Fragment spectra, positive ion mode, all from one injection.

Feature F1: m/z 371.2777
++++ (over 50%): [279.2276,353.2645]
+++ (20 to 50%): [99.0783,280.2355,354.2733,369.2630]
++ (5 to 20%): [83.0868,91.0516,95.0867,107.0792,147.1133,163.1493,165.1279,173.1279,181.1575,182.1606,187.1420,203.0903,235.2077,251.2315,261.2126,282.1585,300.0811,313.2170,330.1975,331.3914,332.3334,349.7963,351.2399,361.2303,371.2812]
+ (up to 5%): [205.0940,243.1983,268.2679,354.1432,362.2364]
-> Tentative composition C21H39O5+. This scan alone may not settle the call. It comes off at 445 s.

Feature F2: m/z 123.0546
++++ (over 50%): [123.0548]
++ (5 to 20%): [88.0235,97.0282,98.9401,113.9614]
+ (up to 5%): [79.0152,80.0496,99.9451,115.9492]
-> Tentative composition C6H7N2O+. This scan alone may not settle the call. It comes off at 459 s.

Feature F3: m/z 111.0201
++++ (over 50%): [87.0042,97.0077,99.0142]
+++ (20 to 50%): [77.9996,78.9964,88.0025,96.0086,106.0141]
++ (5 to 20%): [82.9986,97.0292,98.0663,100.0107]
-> Fragments with one fitting formula: 96.0086 C4H2NO2+. It comes off at 473 s.

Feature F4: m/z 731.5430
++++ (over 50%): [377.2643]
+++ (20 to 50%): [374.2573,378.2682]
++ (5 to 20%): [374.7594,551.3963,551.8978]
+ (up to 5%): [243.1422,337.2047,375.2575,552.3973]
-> Tentative composition C42H76NaO8+. This scan alone may not settle the call. (p = 0.88). It comes off at 540 s.
Fragment ions: 551.3963 C32H55O7+

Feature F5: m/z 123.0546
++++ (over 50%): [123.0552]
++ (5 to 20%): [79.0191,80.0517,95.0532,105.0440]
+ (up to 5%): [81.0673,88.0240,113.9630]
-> Tentative composition C6H7N2O+. This scan alone may not settle the call. It comes off at 554 s.

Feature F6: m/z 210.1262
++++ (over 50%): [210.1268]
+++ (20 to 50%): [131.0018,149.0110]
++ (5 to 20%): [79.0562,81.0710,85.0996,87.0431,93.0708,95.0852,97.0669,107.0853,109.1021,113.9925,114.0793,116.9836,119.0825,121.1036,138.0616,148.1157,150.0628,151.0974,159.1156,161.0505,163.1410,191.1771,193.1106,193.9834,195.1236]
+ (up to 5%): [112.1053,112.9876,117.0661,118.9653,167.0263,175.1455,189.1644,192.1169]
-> Fragments with one fitting formula: 109.1021 C8H13+, 107.0853 C8H11+, 95.0852 C7H11+, 93.0708 C7H9+, 85.0996 C6H13+, 81.0710 C6H9+. It comes off at 561 s.

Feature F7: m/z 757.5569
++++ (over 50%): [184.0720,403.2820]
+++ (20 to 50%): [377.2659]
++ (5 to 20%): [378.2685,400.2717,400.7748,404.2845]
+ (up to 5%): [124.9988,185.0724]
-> A weak lead: PC 34:3, C42H78NO8P, [M+H]+. The selected precursor is its M+1 isotope peak. (p = 0.63). It comes off at 562 s.

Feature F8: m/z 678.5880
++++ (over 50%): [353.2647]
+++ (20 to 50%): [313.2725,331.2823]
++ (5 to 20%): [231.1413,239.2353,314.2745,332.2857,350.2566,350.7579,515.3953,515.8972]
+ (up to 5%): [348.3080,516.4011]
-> A weak lead: MG 16:0, C19H38O4, [2M+NH4]+. This ion alone may not settle the call. (p = 0.51). It comes off at 566 s.
Fragment ions: 353.2647 C21H37O4+; 331.2823 C19H39O4+; 313.2725 C19H37O3+; 239.2353 C16H31O+

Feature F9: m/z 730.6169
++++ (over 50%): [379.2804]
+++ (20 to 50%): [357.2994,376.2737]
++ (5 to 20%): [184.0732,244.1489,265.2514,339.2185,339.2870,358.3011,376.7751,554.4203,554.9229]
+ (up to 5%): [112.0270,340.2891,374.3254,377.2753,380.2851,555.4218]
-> Tentative composition C42H84NO8+. This ion alone may not settle the call. (p = 0.77). It comes off at 582 s.
Fragment ions: 379.2804 C23H39O4+; 357.2994 C21H41O4+; 339.2870 C21H39O3+; 265.2514 C18H33O+; 184.0732 C12H10NO+

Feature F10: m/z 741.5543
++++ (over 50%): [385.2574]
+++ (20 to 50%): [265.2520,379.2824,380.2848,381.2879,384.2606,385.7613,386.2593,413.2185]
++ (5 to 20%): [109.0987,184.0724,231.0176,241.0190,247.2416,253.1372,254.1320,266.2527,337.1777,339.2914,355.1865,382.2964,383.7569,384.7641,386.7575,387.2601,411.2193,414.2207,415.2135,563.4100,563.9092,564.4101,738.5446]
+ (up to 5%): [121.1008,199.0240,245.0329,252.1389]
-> Tentative composition C41H78N2O7P+. This ion alone may not settle the call. It comes off at 583 s.

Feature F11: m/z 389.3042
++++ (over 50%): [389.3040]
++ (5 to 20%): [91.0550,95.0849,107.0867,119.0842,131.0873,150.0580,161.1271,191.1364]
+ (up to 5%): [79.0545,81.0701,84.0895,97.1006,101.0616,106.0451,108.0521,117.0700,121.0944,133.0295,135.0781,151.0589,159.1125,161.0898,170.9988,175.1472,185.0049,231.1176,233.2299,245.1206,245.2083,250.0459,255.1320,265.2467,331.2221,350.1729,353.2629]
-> Tentative composition C25H41O3+. This ion alone may not settle the call. It comes off at 585 s.

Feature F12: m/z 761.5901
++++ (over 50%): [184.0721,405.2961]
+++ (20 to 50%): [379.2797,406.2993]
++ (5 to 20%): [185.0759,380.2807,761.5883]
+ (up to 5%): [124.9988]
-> Probably PC 34:1, C42H82NO8P, as [M+H]+. The selected precursor is its M+1 isotope peak. (p = 0.80). It comes off at 596 s.

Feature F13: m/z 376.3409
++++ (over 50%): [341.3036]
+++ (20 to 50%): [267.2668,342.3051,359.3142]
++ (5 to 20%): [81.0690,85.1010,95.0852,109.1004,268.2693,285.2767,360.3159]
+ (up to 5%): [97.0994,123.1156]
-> Probably MG 18:0, C21H42O4, as [M+NH4]+. (p = 0.74). It comes off at 627 s.
Fragment ions: 359.3142 C21H43O4+ (loss of NH3); 341.3036 C21H41O3+ (loss of H2O + NH3); 285.2767 C18H37O2+ (loss of C3H9NO2); 267.2668 C18H35O+; 123.1156 C9H15+; 109.1004 C8H13+; 95.0852 C7H11+; 85.1010 C6H13+; 81.0690 C6H9+

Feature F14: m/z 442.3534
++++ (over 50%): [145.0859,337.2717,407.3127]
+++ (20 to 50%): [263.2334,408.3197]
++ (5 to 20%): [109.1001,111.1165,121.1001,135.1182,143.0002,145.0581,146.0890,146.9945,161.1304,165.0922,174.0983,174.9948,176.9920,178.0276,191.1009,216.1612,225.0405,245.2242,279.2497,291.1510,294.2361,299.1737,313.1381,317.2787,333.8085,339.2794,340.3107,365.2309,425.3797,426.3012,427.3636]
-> Tentative composition C25H48NO5+. It comes off at 651 s.
Fragment ions: 407.3127 C25H43O4+ (loss of H2O + NH3); 337.2717 C21H37O3+; 263.2334 C18H31O+; 161.1304 C12H17+; 145.0859 C7H13O3+; 121.1001 C9H13+; 111.1165 C8H15+; 109.1001 C8H13+

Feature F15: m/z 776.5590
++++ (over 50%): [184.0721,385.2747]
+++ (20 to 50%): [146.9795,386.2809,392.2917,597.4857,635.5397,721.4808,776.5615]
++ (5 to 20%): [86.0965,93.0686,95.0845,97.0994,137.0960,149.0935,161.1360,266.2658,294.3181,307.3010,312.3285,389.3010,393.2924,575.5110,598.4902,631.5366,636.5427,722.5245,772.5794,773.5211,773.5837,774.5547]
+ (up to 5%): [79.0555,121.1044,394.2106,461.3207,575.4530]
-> Tentative composition C45H79NO7P+. This scan alone may not settle the call. (p = 0.87). It comes off at 669 s.
Fragment ions: 722.5245 C45H73NO4P+ (loss of 3 H2O); 635.5397 C43H71O3+; 575.4530 C36H64O3P+; 394.2106 C21H33NO4P+; 389.3010 C25H41O3+; 307.3010 C21H39O+; 184.0721 C5H15NO4P+; 137.0960 C9H13O+; 97.0994 C7H13+; 95.0845 C7H11+; 93.0686 C7H9+; 86.0965 C5H12N+

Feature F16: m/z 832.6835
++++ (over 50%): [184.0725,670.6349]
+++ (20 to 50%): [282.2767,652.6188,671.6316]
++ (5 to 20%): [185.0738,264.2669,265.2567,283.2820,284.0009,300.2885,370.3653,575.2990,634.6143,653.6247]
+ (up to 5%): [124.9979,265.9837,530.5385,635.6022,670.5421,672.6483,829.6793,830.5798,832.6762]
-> Neutral losses: C6H10O5 to 670.6349, C6H12O6 to 652.6188. It comes off at 702 s.

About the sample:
Organism: Mus musculus
Instrument: maXis
Preparation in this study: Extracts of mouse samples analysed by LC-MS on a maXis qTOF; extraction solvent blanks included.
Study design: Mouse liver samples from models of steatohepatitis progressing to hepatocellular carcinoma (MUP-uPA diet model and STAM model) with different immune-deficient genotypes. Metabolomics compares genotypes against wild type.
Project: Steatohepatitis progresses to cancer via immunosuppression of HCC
